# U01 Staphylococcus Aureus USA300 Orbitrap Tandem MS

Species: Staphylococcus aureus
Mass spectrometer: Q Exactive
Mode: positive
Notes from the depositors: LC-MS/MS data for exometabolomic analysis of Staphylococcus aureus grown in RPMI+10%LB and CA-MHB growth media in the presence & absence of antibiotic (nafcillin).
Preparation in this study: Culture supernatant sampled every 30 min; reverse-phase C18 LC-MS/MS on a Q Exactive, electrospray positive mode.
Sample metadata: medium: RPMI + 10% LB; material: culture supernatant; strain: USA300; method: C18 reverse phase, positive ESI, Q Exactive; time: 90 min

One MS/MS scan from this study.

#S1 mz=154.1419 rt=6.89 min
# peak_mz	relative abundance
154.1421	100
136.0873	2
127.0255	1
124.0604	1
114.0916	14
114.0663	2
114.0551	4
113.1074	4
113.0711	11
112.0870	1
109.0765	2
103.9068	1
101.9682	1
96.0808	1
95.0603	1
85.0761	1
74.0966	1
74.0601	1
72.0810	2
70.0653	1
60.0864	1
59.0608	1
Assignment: Formula: undetermined. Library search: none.
